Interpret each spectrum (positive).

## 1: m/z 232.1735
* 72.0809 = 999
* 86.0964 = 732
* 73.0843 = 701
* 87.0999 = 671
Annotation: Tentatively ValylIsoleucine, CCC(C)C(NC(=O)C(N)C(C)C)C(=O)O or a related isomer (C11H22N2O3, [M+H]+). What was isolated is the M+1 isotope of that ion. Eluted at 20.0 min. Energy setting: 50.

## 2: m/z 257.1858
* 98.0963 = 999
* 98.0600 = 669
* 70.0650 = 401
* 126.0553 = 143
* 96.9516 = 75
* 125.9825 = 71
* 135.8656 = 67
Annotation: Tentative composition C13H25N2O3+. The spectrum may be mixed. Eluted at 20.0 min. Energy setting: 50.
Peak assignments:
70.0650 C4H8N+
98.0600 C5H8NO+
98.0963 C6H12N+
126.0553 C6H8NO2+

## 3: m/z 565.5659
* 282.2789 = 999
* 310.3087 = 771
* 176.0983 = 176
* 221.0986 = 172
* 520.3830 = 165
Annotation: Composition C36H73N2O2+; not identified further. Eluted at 20.0 min. Energy setting: 50.

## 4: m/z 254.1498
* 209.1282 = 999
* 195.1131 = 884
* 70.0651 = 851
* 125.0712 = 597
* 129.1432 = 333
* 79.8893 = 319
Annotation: Tentative composition C12H20N3O3+. Eluted at 20.0 min. Energy setting: 50.
Peak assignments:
70.0651 C4H8N+
125.0712 C6H9N2O+
195.1131 C10H15N2O2+ (loss of C2H5NO)
209.1282 C11H17N2O2+ (loss of CH3NO)

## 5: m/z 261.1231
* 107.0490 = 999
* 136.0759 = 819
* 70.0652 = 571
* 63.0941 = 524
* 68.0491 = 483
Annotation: [M+H]+ of C14H16N2O3; probably cyclo(tyrosyl-prolyl), O=C1NC(Cc2ccc(O)cc2)C(=O)N2CCCC12 or a near isomer. Eluted at 20.0 min. Energy setting: 50.
Ranked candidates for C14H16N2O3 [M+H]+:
49% cyclo(tyrosyl-prolyl), O=C1NC(Cc2ccc(O)cc2)C(=O)N2CCCC12
51% not listed
Peak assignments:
68.0491 C4H6N+
70.0652 C4H8N+
107.0490 C7H7O+
136.0759 C8H10NO+

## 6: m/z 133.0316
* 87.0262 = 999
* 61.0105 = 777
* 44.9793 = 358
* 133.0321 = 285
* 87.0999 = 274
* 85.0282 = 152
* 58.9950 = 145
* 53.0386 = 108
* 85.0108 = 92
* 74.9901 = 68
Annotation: Likely formula C5H8O2S ([M+H]+, ion C5H9O2S+). The spectrum may be mixed. Eluted at 20.0 min. Energy setting: 50.
Ranked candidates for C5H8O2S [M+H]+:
19% 3-methylsulfanyloxolan-2-one, CSC1CCOC1=O
81% not listed
Peak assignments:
44.9793 CHS+ (loss of C4H8O2)
53.0386 C4H5+ (loss of CH4O2S)
58.9950 C2H3S+ (loss of C3H6O2)
61.0105 C2H5S+ (loss of C3H4O2)
74.9901 C2H3OS+ (loss of C3H6O)
85.0108 C4H5S+ (loss of CH4O2)
85.0282 C4H5O2+ (loss of CH4S)
87.0262 C4H7S+ (loss of CH2O2)
133.0321 C5H9O2S+ (precursor)

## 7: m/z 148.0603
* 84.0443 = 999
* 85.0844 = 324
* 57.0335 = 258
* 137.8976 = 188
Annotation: Likely formula C5H9NO4 ([M+H]+, ion C5H10NO4+). The spectrum may be mixed. Eluted at 20.0 min. Energy setting: 50.
Ranked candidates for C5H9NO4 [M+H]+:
37% glutamic acid, NC(CCC(=O)O)C(=O)O
6% 4-Hydroxyglutamate semialdehyde, NC(CC(O)C=O)C(=O)O
5% 4-formamido-2-hydroxybutanoic acid, O=CNCCC(O)C(=O)O
52% not listed
Peak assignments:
57.0335 C3H5O+ (loss of C2H5NO3)
84.0443 C4H6NO+ (loss of CH2O2 + H2O)

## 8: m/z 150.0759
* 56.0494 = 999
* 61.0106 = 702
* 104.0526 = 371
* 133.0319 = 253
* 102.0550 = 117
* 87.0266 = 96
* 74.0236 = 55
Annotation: Likely formula C5H11NO4 ([M+H]+, ion C5H12NO4+). Some main peaks are unassigned, so the spectrum may be mixed. The spectrum may be mixed. Eluted at 20.0 min. Energy setting: 50.

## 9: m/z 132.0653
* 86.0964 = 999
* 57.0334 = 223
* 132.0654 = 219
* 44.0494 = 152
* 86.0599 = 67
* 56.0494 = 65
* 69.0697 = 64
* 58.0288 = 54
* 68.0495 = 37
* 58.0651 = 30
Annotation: Composition C5H10NO3+; not identified further. Some main peaks are unassigned, so the spectrum may be mixed. The spectrum may be mixed. Eluted at 20.0 min. Energy setting: 50.

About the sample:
Source: Escherichia coli
Mass spectrometer: Thermo Orbitrap Exploris 240
Material: culture supernatant
Time: 2 h
Dose: 4x MIC
Strain: clinical isolate
Title: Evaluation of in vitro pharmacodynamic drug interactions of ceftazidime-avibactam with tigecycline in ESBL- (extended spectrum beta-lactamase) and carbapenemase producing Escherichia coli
